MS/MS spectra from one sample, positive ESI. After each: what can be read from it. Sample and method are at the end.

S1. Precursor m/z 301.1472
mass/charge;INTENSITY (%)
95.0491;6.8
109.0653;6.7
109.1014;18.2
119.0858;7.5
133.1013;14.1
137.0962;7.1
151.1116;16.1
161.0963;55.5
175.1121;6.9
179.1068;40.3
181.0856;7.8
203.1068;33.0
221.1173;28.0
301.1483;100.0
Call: Tentative formulas, best first: C15H25O4S+ (97% of fragment height). Assuming C15H25O4S+: fragments: 221.1173 C13H17O3+, 203.1068 C13H15O2+, 181.0856 C10H13O3+, 179.1068 C11H15O2+, 175.1121 C12H15O+, 161.0963 C11H13O+, 151.1116 C10H15O+, 137.0962 C9H13O+, 133.1013 C10H13+, 119.0858 C9H11+, 109.1014 C8H13+, 109.0653 C7H9O+, 95.0491 C6H7O+. tR 166 s.

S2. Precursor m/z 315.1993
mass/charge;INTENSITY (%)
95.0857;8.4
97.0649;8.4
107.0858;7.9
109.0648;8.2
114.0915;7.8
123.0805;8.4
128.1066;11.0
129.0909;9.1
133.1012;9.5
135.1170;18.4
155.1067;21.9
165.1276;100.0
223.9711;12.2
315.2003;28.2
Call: By mass alone: 165.1276 C11H17O+, 155.1067 C9H15O2+, 135.1170 C10H15+, 129.0909 C7H13O2+, 123.0805 C8H11O+, 114.0915 C6H12NO+, 109.0648 C7H9O+, 107.0858 C8H11+, 97.0649 C6H9O+, 95.0857 C7H11+. tR 167 s.

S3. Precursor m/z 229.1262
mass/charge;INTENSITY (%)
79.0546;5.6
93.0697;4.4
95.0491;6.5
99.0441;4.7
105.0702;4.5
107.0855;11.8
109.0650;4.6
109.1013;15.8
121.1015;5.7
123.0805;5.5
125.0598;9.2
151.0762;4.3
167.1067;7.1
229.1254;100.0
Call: Best ion formula, uncertain: C12H21O2S+. The call may need more than this one scan. tR 169 s.
Peak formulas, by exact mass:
229.1254 = C12H21O2S+ (precursor)
167.1067 = C10H15O2+ (C2H6S lost)
151.0762 = C9H11O2+ (C3H10S lost)
125.0598 = C7H9O2+
123.0805 = C8H11O+
121.1015 = C9H13+
109.1013 = C8H13+
109.0650 = C7H9O+
107.0855 = C8H11+
105.0702 = C8H9+
99.0441 = C5H7O2+
95.0491 = C6H7O+
93.0697 = C7H9+
79.0546 = C6H7+

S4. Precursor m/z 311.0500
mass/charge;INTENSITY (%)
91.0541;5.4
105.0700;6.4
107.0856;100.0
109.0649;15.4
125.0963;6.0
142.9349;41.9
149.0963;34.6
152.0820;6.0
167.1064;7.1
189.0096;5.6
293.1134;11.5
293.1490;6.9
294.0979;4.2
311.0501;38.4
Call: By mass alone: 109.0649 C7H9O+, 107.0856 C8H11+, 105.0700 C8H9+, 91.0541 C7H7+. tR 171 s.

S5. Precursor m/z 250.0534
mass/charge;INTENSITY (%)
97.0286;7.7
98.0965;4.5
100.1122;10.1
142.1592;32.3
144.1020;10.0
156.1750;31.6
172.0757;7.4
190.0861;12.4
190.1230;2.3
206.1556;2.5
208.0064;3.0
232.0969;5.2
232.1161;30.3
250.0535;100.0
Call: By mass alone: 97.0286 C5H5O2+. tR 172 s.

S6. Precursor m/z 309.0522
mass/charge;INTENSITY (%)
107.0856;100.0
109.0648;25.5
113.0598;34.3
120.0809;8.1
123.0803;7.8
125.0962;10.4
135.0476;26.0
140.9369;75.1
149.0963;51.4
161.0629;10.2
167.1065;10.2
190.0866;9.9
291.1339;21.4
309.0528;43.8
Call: By mass alone: 149.0963 C10H13O+, 123.0803 C8H11O+, 120.0809 C8H10N+, 113.0598 C6H9O2+, 109.0648 C7H9O+, 107.0856 C8H11+. tR 173 s.

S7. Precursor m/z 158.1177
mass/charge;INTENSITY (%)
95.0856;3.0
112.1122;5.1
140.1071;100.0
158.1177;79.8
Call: C8H16NO2+; most likely C8H15NO2 as [M+H]+. No structure assigned. A better scan would help confirm this. tR 178 s.
Peak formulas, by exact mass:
158.1177 = C8H16NO2+ (precursor)
140.1071 = C8H14NO+ (H2O lost)
112.1122 = C7H14N+ (CH2O2 lost)

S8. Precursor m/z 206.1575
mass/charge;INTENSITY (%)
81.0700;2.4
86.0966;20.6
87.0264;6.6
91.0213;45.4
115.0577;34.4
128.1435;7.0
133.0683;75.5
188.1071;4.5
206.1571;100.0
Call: C10H24NOS+; most likely C10H23NOS as [M+H]+. No structure assigned. tR 179 s.
Peak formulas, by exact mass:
206.1571 = C10H24NOS+ (precursor)
133.0683 = C6H13OS+ (C4H11N lost)
128.1435 = C8H18N+ (C2H6OS lost)
91.0213 = C3H7OS+
87.0264 = C4H7S+
86.0966 = C5H12N+

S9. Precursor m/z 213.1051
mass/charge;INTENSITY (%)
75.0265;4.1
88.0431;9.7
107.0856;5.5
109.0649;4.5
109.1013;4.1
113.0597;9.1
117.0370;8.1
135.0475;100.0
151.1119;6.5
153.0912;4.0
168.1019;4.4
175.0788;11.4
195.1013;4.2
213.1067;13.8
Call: By mass alone: 151.1119 C10H15O+, 107.0856 C8H11+. tR 186 s.

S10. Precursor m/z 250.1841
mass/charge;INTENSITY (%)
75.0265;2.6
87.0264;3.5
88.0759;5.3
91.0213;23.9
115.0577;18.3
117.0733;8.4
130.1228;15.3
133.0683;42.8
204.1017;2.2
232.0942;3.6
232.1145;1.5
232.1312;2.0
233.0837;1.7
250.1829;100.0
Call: Best ion formula, uncertain: C12H28NO2S+. tR 188 s.
Peak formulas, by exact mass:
250.1829 = C12H28NO2S+ (precursor)
133.0683 = C6H13OS+
130.1228 = C7H16NO+
117.0733 = C6H13S+
115.0577 = C6H11S+
91.0213 = C3H7OS+
88.0759 = C4H10NO+
87.0264 = C4H7S+
75.0265 = C3H7S+

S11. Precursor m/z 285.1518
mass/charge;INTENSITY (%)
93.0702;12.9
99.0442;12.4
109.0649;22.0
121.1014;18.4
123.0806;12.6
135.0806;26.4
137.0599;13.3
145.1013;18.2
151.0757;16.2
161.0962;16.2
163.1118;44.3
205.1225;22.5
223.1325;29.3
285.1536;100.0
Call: Best ion formula, uncertain: C15H25O3S+. The call may need more than this one scan. tR 188 s.
Peak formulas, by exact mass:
285.1536 = C15H25O3S+ (precursor)
223.1325 = C13H19O3+ (C2H6S lost)
205.1225 = C13H17O2+ (C2H8OS lost)
163.1118 = C11H15O+
161.0962 = C11H13O+
151.0757 = C9H11O2+
145.1013 = C11H13+
137.0599 = C8H9O2+
135.0806 = C9H11O+
123.0806 = C8H11O+
121.1014 = C9H13+
109.0649 = C7H9O+
99.0442 = C5H7O2+
93.0702 = C7H9+

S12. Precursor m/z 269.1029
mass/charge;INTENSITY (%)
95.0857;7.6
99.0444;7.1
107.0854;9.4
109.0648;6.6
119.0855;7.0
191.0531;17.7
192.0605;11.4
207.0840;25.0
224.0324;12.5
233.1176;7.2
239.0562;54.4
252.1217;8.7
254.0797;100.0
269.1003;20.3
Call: Best ion formula, uncertain: C13H17O6+. Possibly formed in the source. tR 190 s.
Peak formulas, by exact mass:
269.1003 = C13H17O6+ (precursor)
254.0797 = C12H14O6+•
239.0562 = C11H11O6+ (C2H6 lost)
119.0855 = C9H11+
109.0648 = C7H9O+
107.0854 = C8H11+
99.0444 = C5H7O2+
95.0857 = C7H11+

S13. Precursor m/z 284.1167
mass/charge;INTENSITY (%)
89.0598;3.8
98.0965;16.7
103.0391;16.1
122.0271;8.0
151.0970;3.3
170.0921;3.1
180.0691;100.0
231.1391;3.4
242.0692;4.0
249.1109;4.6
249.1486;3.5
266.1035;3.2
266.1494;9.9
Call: Tentative formulas, best first: C10H22NO6S+ (62% of fragment height). By mass alone: 103.0391 C4H7O3+, 98.0965 C6H12N+. tR 192 s.

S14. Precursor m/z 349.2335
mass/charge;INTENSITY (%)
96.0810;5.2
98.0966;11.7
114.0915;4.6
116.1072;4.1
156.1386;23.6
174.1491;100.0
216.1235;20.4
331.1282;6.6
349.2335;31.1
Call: C16H33N2O6+; most likely C16H32N2O6 as [M+H]+. No structure assigned. tR 196 s.
Peak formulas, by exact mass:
349.2335 = C16H33N2O6+ (precursor)
216.1235 = C10H18NO4+
174.1491 = C9H20NO2+
156.1386 = C9H18NO+
116.1072 = C6H14NO+
114.0915 = C6H12NO+
98.0966 = C6H12N+
96.0810 = C6H10N+

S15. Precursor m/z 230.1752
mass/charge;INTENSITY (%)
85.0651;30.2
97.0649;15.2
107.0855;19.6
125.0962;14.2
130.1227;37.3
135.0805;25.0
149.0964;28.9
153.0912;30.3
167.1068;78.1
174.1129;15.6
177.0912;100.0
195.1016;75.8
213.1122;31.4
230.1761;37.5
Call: Composition C12H24NO3+; not identified further. tR 202 s.
Peak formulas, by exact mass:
230.1761 = C12H24NO3+ (precursor)
174.1129 = C8H16NO3+ (C4H8 lost)
167.1068 = C10H15O2+ (C2H9NO lost)
153.0912 = C9H13O2+ (C3H11NO lost)
149.0964 = C10H13O+ (C2H11NO2 lost)
135.0805 = C9H11O+ (C3H13NO2 lost)
125.0962 = C8H13O+
107.0855 = C8H11+
97.0649 = C6H9O+
85.0651 = C5H9O+

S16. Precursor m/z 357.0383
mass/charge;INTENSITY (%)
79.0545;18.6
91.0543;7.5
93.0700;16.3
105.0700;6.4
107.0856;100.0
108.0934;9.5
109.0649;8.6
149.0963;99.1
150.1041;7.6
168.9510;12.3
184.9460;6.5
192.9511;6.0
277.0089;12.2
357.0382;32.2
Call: Tentative formulas, best first: C16H18ClO3S2+ (100% of fragment height). By mass alone: 149.0963 C10H13O+, 109.0649 C7H9O+, 107.0856 C8H11+, 105.0700 C8H9+, 93.0700 C7H9+, 91.0543 C7H7+, 79.0545 C6H7+. tR 203 s.

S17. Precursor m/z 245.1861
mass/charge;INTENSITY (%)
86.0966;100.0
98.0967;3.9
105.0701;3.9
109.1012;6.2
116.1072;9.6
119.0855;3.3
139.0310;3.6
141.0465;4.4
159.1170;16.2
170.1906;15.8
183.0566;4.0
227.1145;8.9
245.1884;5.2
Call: C12H25N2O3+; most likely C12H24N2O3 as [M+H]+. No structure assigned. tR 204 s.
Possible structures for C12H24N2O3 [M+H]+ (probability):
0.24 Leucylleucine, CC(C)CC(N)C(=O)NC(CC(C)C)C(=O)O
0.04 H-Leu-Ile-OH, CCC(C)C(NC(=O)C(N)CC(C)C)C(=O)O
0.72 none of these
Peak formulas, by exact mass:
245.1884 = C12H25N2O3+ (precursor)
170.1906 = C11H24N+ (CHNO3 lost)
116.1072 = C6H14NO+
109.1012 = C8H13+
86.0966 = C5H12N+

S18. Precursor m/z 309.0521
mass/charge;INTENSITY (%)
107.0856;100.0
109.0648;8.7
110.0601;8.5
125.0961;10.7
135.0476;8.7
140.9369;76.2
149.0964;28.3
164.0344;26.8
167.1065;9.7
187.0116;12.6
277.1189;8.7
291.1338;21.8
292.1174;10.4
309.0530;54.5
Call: By mass alone: 149.0964 C10H13O+, 110.0601 C6H8NO+, 109.0648 C7H9O+, 107.0856 C8H11+. tR 205 s.

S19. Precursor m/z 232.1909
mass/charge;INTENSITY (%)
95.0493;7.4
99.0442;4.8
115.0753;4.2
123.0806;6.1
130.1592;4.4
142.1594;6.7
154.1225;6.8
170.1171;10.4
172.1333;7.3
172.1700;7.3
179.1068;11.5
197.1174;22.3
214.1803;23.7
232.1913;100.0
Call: C12H26NO3+; most likely C12H25NO3 as [M+H]+. No structure assigned. tR 210 s.
Possible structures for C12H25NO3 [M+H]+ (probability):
0.39 4-(dibutylamino)-3-hydroxybutanoic acid, CCCCN(CCCC)CC(O)CC(=O)O
0.04 CCCCCCCCNC(C(=O)O)C(C)O
0.03 3-hydroxy-4-(octylamino)butanoic acid, CCCCCCCCNCC(O)CC(=O)O
0.54 none of these
Peak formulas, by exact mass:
232.1913 = C12H26NO3+ (precursor)
214.1803 = C12H24NO2+ (H2O lost)
172.1700 = C10H22NO+ (C2H4O2 lost)
172.1333 = C9H18NO2+ (C3H8O lost)
170.1171 = C9H16NO2+ (C3H10O lost)
154.1225 = C9H16NO+ (C3H10O2 lost)
142.1594 = C9H20N+ (C3H6O3 lost)
130.1592 = C8H20N+
123.0806 = C8H11O+
115.0753 = C6H11O2+
99.0442 = C5H7O2+
95.0493 = C6H7O+

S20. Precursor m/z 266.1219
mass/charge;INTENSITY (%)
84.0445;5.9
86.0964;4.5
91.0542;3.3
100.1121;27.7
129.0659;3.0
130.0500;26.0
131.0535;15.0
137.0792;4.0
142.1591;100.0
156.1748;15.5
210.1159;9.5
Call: Composition C13H17N2O4+; not identified further. The selected precursor is its M+1 isotope peak. tR 210 s.

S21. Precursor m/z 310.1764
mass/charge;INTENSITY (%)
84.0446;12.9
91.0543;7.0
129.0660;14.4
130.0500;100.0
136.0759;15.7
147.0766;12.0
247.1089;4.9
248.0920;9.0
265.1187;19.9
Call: Best ion formula, uncertain: C15H24N3O4+. Class: Carboxylic acids and derivatives. tR 210 s.
Peak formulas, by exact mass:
265.1187 = C13H17N2O4+ (C2H7N lost)
247.1089 = C13H15N2O3+ (C2H9NO lost)
147.0766 = C5H11N2O3+
136.0759 = C8H10NO+
130.0500 = C5H8NO3+
129.0660 = C5H9N2O2+
91.0543 = C7H7+
84.0446 = C4H6NO+

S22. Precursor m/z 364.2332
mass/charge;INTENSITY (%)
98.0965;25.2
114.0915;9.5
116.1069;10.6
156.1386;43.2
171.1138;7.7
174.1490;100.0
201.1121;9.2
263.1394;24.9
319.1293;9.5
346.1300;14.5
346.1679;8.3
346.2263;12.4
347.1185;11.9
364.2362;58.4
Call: Tentative formulas, best first: C17H34NO7+ (56% of fragment height). Top candidate: [M+H]+ of C17H33NO7. Assuming C17H34NO7+: fragment formulas: 201.1121 C10H17O4+, 174.1490 C9H20NO2+, 156.1386 C9H18NO+, 116.1069 C6H14NO+, 114.0915 C6H12NO+, 98.0965 C6H12N+. tR 218 s.

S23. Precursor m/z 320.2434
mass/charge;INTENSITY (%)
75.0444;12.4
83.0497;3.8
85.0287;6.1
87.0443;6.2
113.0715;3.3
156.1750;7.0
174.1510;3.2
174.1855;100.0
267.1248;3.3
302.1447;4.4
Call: Tentative formulas, best first: C16H34NO5+ (77% of fragment height). Assuming C16H34NO5+: fragment formulas: 174.1855 C10H24NO+, 156.1750 C10H22N+, 87.0443 C4H7O2+, 85.0287 C4H5O2+, 75.0444 C3H7O2+. Mass differences fit C6H10O4 to 174.1855. tR 220 s.

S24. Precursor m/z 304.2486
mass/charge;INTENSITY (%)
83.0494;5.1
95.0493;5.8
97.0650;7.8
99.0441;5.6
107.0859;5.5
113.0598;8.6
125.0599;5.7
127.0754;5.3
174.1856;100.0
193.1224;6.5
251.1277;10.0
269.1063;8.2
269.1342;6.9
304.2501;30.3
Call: Tentative formulas, best first: C16H34NO4+ (76% of fragment height). By mass alone: 174.1856 C10H24NO+, 99.0441 C5H7O2+, 97.0650 C6H9O+, 95.0493 C6H7O+, 83.0494 C5H7O+. tR 224 s.

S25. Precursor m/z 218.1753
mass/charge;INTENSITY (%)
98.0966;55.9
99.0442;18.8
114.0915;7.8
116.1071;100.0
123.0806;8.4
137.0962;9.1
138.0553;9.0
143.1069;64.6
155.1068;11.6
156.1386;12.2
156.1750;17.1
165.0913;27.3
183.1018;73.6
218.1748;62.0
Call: Best ion formula, uncertain: C11H24NO3+. The call may need more than this one scan. tR 227 s.
Peak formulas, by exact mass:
218.1748 = C11H24NO3+ (precursor)
156.1750 = C10H22N+ (CH2O3 lost)
156.1386 = C9H18NO+ (C2H6O2 lost)
155.1068 = C9H15O2+ (C2H9NO lost)
143.1069 = C8H15O2+ (C3H9NO lost)
137.0962 = C9H13O+ (C2H11NO2 lost)
123.0806 = C8H11O+ (C3H13NO2 lost)
116.1071 = C6H14NO+
114.0915 = C6H12NO+
99.0442 = C5H7O2+
98.0966 = C6H12N+

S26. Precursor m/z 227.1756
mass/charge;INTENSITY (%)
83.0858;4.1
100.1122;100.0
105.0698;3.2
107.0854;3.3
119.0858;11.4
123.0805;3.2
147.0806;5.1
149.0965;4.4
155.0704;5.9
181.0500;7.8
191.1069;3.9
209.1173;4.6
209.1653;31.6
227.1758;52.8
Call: Composition C12H23N2O2+; not identified further. A better scan would help confirm this. tR 229 s.
Peak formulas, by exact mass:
227.1758 = C12H23N2O2+ (precursor)
209.1653 = C12H21N2O+ (H2O lost)
149.0965 = C10H13O+ (C2H10N2O lost)
119.0858 = C9H11+
100.1122 = C6H14N+
83.0858 = C6H11+

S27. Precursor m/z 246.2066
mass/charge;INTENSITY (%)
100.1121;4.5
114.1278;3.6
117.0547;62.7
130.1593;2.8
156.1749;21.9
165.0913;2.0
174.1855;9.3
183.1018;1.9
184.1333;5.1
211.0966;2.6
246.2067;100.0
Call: Best ion formula, uncertain: C13H28NO3+. tR 230 s.
Peak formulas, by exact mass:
246.2067 = C13H28NO3+ (precursor)
184.1333 = C10H18NO2+ (C3H10O lost)
174.1855 = C10H24NO+ (C3H4O2 lost)
156.1749 = C10H22N+ (C3H6O3 lost)
130.1593 = C8H20N+
117.0547 = C5H9O3+
114.1278 = C7H16N+
100.1121 = C6H14N+

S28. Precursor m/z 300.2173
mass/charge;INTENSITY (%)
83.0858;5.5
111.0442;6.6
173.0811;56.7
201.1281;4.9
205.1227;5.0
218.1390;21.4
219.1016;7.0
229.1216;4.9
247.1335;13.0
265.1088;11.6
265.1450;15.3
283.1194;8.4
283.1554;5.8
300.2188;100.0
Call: Best ion formula, uncertain: C16H30NO4+. tR 233 s.
Peak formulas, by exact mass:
300.2188 = C16H30NO4+ (precursor)
218.1390 = C10H20NO4+ (C6H10 lost)
205.1227 = C13H17O2+ (C3H13NO2 lost)
201.1281 = C14H17O+ (C2H13NO3 lost)
173.0811 = C8H13O4+
111.0442 = C6H7O2+
83.0858 = C6H11+

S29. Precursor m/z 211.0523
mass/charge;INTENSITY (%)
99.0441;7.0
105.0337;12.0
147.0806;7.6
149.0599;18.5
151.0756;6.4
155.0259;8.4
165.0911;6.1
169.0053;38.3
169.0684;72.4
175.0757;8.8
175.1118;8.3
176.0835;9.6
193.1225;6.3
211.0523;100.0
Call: Mass differences fit HCl to 175.0757, C3H6 to 169.0053. By mass alone: 151.0756 C9H11O2+, 99.0441 C5H7O2+. tR 235 s.

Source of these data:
Source given for the study: environmental samples
Instrument: Q Exactive
Study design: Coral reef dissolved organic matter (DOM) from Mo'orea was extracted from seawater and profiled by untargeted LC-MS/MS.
Material: seawater DOM (PPL extract)
Setting: coral reef, Mo'orea
Method: Q Exactive LC-MS/MS, PPL extract
Study: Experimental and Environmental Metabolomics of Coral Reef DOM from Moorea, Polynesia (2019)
